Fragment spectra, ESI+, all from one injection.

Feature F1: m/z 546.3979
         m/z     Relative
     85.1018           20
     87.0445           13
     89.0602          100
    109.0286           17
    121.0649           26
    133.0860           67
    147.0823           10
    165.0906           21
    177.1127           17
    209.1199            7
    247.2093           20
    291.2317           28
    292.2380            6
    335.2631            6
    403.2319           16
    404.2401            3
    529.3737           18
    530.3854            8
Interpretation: Tentatively CCCCCCCCCc1ccc(OCCOCCOCCOCCOCCOCCOCCO)cc1 or a related isomer (C29H52O8, [M+NH4]+). Estimated probability 0.52. Observed at 5.5 min.
Peak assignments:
  m/z 85.1018 C6H13+
  m/z 87.0445 C4H7O2+
  m/z 109.0286 C6H5O2+
  m/z 121.0649 C8H9O+
  m/z 165.0906 C10H13O2+
  m/z 291.2317 C19H31O2+
  m/z 529.3737 C29H53O8+
Candidates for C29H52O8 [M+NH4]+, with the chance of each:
  CCCCCCCCCc1ccc(OCCOCCOCCOCCOCCOCCOCCO)cc1 (22%)
  CCCCCCC(C)(C)c1ccc(OCCOCCOCCOCCOCCOCCOCCO)cc1 (18%)
  something else (60%)

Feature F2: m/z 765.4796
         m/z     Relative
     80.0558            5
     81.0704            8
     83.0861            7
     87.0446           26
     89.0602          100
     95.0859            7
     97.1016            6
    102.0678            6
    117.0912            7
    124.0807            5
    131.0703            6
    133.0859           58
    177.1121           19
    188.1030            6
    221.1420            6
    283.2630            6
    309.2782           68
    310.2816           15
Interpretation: By mass alone: 133.0859 C6H13O3+, 131.0703 C6H11O3+, 117.0912 C6H13O2+, 97.1016 C7H13+, 95.0859 C7H11+, 89.0602 C4H9O2+, 87.0446 C4H7O2+, 83.0861 C6H11+, 81.0704 C6H9+. Possible markers: 133.0859 (polyethylene glycol unit), 89.0602 (polyethylene glycol unit). Observed at 5.5 min.

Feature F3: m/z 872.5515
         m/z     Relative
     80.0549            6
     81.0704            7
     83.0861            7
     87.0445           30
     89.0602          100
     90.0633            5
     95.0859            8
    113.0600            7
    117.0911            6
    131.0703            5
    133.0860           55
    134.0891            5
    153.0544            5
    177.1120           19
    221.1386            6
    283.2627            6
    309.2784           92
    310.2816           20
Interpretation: By mass alone: 133.0860 C6H13O3+, 131.0703 C6H11O3+, 117.0911 C6H13O2+, 113.0600 C6H9O2+, 95.0859 C7H11+, 89.0602 C4H9O2+, 87.0445 C4H7O2+, 83.0861 C6H11+, 81.0704 C6H9+. Possible markers: 133.0860 (polyethylene glycol unit), 89.0602 (polyethylene glycol unit). Observed at 5.5 min.

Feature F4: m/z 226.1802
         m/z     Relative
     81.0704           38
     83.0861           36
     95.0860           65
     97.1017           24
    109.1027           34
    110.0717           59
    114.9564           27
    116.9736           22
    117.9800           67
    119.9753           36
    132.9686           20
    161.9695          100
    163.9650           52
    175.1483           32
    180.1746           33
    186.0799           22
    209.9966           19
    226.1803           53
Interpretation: Ion formula probably C13H24NO2+. This spectrum alone may not be enough to confirm it. Much of the strong signal is not assigned to this ion. Observed at 6.4 min.

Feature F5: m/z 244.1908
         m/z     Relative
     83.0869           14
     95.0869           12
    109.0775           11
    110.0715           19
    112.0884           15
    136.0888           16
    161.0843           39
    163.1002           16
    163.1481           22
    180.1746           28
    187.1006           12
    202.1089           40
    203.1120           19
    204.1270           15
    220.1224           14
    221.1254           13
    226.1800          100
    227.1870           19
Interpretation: Ion C13H26NO3+, likely [M+H]+ of C13H25NO3; structure open. Observed at 7.0 min.

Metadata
Listed for the study as a whole: Homo sapiens, environmental samples
Mass spectrometer: Orbitrap (Q-Exactive)
Preparation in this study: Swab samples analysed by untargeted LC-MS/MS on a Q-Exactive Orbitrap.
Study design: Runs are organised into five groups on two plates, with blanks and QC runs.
Run details: material: swab
MassIVE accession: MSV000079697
